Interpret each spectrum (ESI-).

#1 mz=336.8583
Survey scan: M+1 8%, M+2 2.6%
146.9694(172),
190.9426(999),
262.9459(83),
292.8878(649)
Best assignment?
Reads as inorganic or metal-containing ion. RT = 105.2 min CE 35.

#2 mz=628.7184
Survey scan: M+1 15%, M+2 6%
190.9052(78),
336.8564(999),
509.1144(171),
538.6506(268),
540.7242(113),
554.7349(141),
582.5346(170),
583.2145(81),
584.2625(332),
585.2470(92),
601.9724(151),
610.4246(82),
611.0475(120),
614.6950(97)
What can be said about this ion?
Reads as inorganic or metal-containing ion. This scan alone may not settle the call. RT = 105.2 min CE 35.

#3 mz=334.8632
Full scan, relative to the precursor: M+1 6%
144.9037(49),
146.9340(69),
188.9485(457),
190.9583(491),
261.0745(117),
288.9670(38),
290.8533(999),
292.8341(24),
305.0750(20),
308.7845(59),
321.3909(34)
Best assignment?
Reads as inorganic or metal-containing ion. RT = 105.3 min CE 35.

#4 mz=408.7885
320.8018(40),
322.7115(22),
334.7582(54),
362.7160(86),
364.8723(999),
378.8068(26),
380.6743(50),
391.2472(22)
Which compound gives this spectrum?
Reads as inorganic or metal-containing ion. RT = 105.3 min CE 35.

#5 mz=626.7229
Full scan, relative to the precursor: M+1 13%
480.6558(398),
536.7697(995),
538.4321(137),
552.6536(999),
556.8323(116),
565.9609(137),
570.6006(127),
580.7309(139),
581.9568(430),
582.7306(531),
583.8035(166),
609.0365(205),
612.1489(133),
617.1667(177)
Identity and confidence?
Reads as inorganic or metal-containing ion. RT = 105.3 min CE 35.

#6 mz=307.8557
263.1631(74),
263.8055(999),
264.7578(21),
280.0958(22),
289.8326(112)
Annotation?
Reads as inorganic or metal-containing ion. RT = 105.3 min CE 35.

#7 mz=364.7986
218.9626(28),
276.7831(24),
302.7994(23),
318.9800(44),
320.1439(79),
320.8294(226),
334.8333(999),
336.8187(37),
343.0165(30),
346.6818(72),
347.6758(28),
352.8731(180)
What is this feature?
Reads as inorganic or metal-containing ion. RT = 105.3 min CE 35.

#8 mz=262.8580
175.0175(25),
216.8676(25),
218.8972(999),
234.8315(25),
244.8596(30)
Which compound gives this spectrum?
Reads as inorganic or metal-containing ion. RT = 105.4 min CE 35.

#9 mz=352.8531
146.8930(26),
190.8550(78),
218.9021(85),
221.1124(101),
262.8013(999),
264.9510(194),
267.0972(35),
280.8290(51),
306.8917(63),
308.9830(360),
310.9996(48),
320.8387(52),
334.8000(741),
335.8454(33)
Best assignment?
Reads as inorganic or metal-containing ion. RT = 105.4 min CE 35.

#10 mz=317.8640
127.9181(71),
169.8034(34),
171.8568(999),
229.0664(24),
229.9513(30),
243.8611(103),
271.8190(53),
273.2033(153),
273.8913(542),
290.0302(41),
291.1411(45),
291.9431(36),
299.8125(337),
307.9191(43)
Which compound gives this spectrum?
Reads as inorganic or metal-containing ion. RT = 105.4 min CE 35.

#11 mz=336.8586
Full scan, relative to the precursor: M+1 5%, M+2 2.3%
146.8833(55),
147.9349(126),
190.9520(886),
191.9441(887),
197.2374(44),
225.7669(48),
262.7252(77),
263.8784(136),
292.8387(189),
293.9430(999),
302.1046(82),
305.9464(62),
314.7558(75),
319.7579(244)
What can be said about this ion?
Reads as inorganic or metal-containing ion. RT = 105.5 min CE 35.

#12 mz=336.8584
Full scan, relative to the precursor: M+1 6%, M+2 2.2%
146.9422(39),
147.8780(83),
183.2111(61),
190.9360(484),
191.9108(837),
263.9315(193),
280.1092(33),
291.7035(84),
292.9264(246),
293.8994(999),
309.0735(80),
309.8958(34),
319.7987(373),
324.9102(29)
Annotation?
Reads as inorganic or metal-containing ion. RT = 105.5 min CE 35.

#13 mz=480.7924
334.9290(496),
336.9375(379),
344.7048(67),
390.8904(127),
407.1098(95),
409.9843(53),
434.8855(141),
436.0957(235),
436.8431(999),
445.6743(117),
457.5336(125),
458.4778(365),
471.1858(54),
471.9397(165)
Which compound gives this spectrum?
Reads as inorganic or metal-containing ion. The spectrum may be mixed. RT = 105.5 min CE 35.

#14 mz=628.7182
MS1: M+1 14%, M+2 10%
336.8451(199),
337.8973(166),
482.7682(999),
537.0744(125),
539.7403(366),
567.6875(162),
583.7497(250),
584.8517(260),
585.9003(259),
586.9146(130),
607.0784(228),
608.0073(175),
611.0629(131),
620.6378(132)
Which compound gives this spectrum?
Reads as inorganic or metal-containing ion. RT = 105.5 min CE 35.

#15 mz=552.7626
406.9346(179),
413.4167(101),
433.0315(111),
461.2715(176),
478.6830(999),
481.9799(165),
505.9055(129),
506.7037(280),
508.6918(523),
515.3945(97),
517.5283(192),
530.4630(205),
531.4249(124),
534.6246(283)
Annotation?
Reads as inorganic or metal-containing ion. The spectrum may be mixed. RT = 105.6 min CE 35.

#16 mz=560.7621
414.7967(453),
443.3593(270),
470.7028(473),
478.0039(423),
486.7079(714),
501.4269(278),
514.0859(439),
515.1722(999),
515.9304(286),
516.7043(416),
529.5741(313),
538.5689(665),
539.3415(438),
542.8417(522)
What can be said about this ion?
Reads as inorganic or metal-containing ion. The spectrum may be mixed. RT = 105.6 min CE 35.

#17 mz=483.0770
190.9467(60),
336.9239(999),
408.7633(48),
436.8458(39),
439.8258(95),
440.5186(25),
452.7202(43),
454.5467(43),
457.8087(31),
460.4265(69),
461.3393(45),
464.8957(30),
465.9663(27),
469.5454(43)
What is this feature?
Reads as inorganic or metal-containing ion. The spectrum may be mixed. RT = 105.7 min CE 35.

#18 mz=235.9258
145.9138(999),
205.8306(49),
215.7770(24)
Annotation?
Reads as inorganic or metal-containing ion. RT = 105.8 min CE 35.

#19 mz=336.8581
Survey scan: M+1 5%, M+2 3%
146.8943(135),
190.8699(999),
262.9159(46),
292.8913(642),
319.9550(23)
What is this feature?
Reads as inorganic or metal-containing ion. RT = 105.8 min CE 35.

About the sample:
Listed for the study as a whole: Petroselinum crispum, blank sample
MS platform: LTQ-FT (Thermo Fisher Scientific)
Sample metadata: tissue: root; cultivar: Paramount; treatment: cultivation shelf grown; organism: Petroselinum crispum
Data set: LC-MS analysis of parsley
